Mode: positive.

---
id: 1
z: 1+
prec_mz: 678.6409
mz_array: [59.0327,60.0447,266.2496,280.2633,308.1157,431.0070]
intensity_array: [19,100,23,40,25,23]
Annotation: Ranked ion formulas (unconfirmed): C43H84NO4+ 0.51. Under C43H84NO4+: fragments: 280.2633 C18H34NO+, 60.0447 C2H6NO+.

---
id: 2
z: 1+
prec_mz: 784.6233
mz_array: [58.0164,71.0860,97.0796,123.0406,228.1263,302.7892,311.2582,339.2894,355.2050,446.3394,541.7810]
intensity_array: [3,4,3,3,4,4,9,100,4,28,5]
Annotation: Ion formula probably C45H87NO7P+. Likely class: Glycerophospholipids.
Annotated peaks: m/z 311.2582 C19H35O3+; m/z 339.2894 C21H39O3+; m/z 446.3394 C24H49NO4P+

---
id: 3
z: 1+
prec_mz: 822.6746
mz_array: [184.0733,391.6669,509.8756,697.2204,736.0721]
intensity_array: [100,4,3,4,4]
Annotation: Probably PE O-44:3, C49H94NO7P, as [M+H-H2O]+.
Annotated peaks: m/z 184.0733 C5H15NO4P+

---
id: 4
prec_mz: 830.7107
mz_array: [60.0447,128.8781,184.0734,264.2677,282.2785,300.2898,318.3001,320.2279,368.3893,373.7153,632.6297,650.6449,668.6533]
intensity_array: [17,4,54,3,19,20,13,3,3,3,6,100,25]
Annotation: Losses from the precursor: C6H12O6 to 650.6449. Small ions: 60.0447 C2H6NO+.

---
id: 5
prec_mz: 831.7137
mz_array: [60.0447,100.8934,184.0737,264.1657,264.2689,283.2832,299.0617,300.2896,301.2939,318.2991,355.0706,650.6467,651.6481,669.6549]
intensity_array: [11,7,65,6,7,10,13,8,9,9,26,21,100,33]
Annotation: Losses from the precursor: C6H12O6 to 651.6481. Small ions: 60.0447 C2H6NO+.

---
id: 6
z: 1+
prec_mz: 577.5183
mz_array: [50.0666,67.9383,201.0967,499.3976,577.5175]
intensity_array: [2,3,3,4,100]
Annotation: Ion formula C35H70NaO4+; adduct and structure open. Another ion of the same compound would help confirm this.

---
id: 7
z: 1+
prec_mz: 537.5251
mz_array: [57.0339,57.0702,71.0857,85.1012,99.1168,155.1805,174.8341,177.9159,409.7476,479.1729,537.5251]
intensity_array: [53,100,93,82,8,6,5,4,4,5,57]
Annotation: Ion formula probably C35H69O3+.
Annotated peaks: m/z 57.0339 C3H5O+; m/z 57.0702 C4H9+; m/z 71.0857 C5H11+; m/z 85.1012 C6H13+; m/z 99.1168 C7H15+; m/z 155.1805 C11H23+; m/z 537.5251 C35H69O3+ precursor

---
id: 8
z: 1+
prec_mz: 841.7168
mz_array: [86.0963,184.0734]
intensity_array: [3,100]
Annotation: Ion C49H98N2O6P+, likely [M+H]+ of C49H97N2O6P; structure open.
Annotated peaks: m/z 184.0734 C5H15NO4P+

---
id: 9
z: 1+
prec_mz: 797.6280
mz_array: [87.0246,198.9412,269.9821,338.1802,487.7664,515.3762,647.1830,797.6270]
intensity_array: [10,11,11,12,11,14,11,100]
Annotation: Ion formula C48H86NaO7+; adduct and structure open. Another ion of the same compound would help confirm this.

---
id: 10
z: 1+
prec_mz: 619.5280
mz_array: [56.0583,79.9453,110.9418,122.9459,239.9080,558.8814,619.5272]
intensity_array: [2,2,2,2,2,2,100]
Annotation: Ion formula C37H72NaO5+; adduct and structure open. Another ion of the same compound would help confirm this.

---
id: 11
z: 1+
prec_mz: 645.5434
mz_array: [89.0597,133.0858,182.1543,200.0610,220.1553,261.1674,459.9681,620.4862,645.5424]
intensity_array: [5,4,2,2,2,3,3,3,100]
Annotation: Ion formula C39H74NaO5+; adduct and structure open. Another ion of the same compound would help confirm this.

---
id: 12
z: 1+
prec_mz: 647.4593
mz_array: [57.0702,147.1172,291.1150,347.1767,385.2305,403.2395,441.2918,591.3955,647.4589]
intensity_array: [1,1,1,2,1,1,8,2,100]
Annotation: Tentatively Irgafos 168, CC(C)(C)c1ccc(OP(Oc2ccc(C(C)(C)C)cc2C(C)(C)C)Oc2ccc(C(C)(C)C)cc2C(C)(C)C)c(C(C)(C)C)c1 (C42H63O3P, [M+H]+). Likely class: Benzene and substituted derivatives.
Structure candidates for C42H63O3P [M+H]+, most likely first: Irgafos 168, CC(C)(C)c1ccc(OP(Oc2ccc(C(C)(C)C)cc2C(C)(C)C)Oc2ccc(C(C)(C)C)cc2C(C)(C)C)c(C(C)(C)C)c1: 0.61; tris(3,5-ditert-butylphenyl) phosphite, CC(C)(C)c1cc(OP(Oc2cc(C(C)(C)C)cc(C(C)(C)C)c2)Oc2cc(C(C)(C)C)cc(C(C)(C)C)c2)cc(C(C)(C)C)c1: 0.07; none of these: 0.32
Annotated peaks: m/z 57.0702 C4H9+; m/z 147.1172 C11H15+; m/z 291.1150 C16H20O3P+; m/z 347.1767 C20H28O3P+; m/z 403.2395 C24H36O3P+; m/z 591.3955 C38H56O3P+ (C4H8 lost); m/z 647.4589 C42H64O3P+ precursor

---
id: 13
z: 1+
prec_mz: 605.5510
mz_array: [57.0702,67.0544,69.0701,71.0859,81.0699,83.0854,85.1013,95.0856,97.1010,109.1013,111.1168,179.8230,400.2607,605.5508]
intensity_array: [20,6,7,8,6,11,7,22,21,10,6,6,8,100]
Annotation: Ranked ion formulas (unconfirmed): C39H73O4+ 0.88. Under C39H73O4+: main product ions: 111.1168 C8H15+, 109.1013 C8H13+, 97.1010 C7H13+, 95.0856 C7H11+, 85.1013 C6H13+, 83.0854 C6H11+, 81.0699 C6H9+, 71.0859 C5H11+, 69.0701 C5H9+, 67.0544 C5H7+, 57.0702 C4H9+.

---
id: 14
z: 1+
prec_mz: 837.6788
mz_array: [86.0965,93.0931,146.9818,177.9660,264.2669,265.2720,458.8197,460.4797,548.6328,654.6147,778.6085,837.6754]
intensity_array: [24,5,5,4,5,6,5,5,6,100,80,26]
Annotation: Probably SM 42:1;O2, C47H95N2O6P, as [M+Na]+.
Annotated peaks: m/z 86.0965 C5H12N+; m/z 146.9818 C2H5NaO4P+; m/z 264.2669 C16H35NNa+; m/z 654.6147 C42H81NNaO2+; m/z 778.6085 C44H86NNaO6P+ (C3H9N lost); m/z 837.6754 C47H95N2NaO6P+ precursor

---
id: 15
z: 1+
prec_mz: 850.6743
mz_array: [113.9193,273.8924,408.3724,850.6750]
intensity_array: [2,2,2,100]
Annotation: Ion formula C48H93NNaO9+; adduct and structure open. Another ion of the same compound would help confirm this.

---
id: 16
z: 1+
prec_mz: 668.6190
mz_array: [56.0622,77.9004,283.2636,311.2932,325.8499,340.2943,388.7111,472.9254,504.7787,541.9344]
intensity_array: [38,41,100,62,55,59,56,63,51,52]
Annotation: Ion formula probably C41H82NO5+. Much of the strong signal is not assigned to this ion.

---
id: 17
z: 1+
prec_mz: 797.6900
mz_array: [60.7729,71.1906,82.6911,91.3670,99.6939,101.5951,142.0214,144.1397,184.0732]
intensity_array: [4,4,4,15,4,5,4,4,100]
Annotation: Probably SM 42:1;O2, C47H95N2O6P, as [M+H-H2O]+.
Annotated peaks: m/z 184.0732 C5H15NO4P+

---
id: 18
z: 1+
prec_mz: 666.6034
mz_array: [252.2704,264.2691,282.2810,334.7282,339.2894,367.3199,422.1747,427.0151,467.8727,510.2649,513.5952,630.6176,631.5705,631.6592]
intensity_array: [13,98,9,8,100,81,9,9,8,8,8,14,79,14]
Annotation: Ion formula probably C41H80NO5+. The call may need more than this one scan.
Annotated peaks: m/z 264.2691 C18H34N+; m/z 339.2894 C21H39O3+; m/z 367.3199 C23H43O3+

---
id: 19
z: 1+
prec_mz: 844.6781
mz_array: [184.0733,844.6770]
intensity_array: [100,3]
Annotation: Ion C48H95NO8P+, likely [M+H]+ of C48H94NO8P; structure open. Likely class: Glycerophospholipids.
Annotated peaks: m/z 184.0733 C5H15NO4P+; m/z 844.6770 C48H95NO8P+ precursor

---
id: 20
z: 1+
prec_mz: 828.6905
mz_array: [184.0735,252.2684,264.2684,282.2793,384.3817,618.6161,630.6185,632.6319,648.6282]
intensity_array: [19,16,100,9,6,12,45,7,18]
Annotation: Ion C48H94NO9+, likely [M+H]+ of C48H93NO9; structure open. Likely class: Sphingolipids.
Annotated peaks: m/z 184.0735 C9H12O4+•; m/z 252.2684 C17H34N+; m/z 264.2684 C18H34N+; m/z 282.2793 C18H36NO+; m/z 618.6161 C41H80NO2+; m/z 630.6185 C42H80NO2+; m/z 632.6319 C42H82NO2+; m/z 648.6282 C42H82NO3+

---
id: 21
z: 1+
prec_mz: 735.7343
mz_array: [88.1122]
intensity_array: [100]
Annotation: A weak lead: Cer 47:2;O2, C47H91NO3, [M+NH4]+.
Annotated peaks: m/z 88.1122 C5H14N+

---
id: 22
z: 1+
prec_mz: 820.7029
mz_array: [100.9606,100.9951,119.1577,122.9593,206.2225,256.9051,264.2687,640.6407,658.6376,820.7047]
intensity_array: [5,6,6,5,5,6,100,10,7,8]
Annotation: A weak lead: HexCer 44:2;O2, C50H95NO8, [M+H-H2O]+.
Annotated peaks: m/z 264.2687 C18H34N+; m/z 640.6407 C44H82NO+; m/z 820.7047 C50H94NO7+ precursor

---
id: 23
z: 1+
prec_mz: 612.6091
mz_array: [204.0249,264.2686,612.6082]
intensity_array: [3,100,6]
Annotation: A weak lead: Cer 42:2;O2, C42H81NO3, [M+H-2H2O]+. Another ion of the same compound would help confirm this.
Annotated peaks: m/z 264.2686 C18H34N+; m/z 612.6082 C42H78NO+ precursor

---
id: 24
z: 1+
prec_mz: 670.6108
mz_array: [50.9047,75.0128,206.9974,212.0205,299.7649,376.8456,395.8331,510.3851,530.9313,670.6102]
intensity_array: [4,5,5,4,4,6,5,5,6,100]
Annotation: Ion formula C42H81NNaO3+; adduct and structure open. Another ion of the same compound would help confirm this.

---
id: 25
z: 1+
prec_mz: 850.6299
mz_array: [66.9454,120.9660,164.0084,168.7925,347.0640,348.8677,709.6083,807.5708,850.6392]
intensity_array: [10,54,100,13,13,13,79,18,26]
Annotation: Probably PE 42:2, C47H90NO8P, as [M+Na]+.
Annotated peaks: m/z 164.0084 C2H8NNaO4P+; m/z 709.6083 C45H82NaO4+; m/z 850.6392 C47H90NNaO8P+ precursor

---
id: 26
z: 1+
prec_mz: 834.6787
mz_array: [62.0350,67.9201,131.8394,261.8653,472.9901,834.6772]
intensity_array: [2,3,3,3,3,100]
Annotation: Ion formula C48H93NNaO8+; adduct and structure open. Another ion of the same compound would help confirm this.

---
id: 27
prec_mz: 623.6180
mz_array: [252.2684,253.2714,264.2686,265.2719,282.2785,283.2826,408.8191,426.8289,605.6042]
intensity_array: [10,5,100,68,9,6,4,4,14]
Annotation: Probably Cer 40:1;O2, C40H79NO3, as [M+H]+. The selected precursor is its M+1 isotope peak.

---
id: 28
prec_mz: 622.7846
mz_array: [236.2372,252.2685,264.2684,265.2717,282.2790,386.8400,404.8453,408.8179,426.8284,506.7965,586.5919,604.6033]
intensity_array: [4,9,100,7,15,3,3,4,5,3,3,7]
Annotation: Reads as inorganic or metal-containing ion. A better scan would help confirm this.

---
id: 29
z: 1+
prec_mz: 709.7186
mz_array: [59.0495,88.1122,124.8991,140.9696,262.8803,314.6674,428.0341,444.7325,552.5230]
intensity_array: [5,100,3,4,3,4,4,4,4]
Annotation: Small ions: 88.1122 C5H14N+. Ranked ion formulas (unconfirmed): C45H93N2O3+ 0.17.

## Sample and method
Species: Homo sapiens
Acquired on: Thermo Q Exactive Orbitrap
Extract: butanol-methanol 1:1
Strain: 22Rv1
Material: prostate cancer cells
Genotype: THEM6 knockout 1 (CRISPR)
Sample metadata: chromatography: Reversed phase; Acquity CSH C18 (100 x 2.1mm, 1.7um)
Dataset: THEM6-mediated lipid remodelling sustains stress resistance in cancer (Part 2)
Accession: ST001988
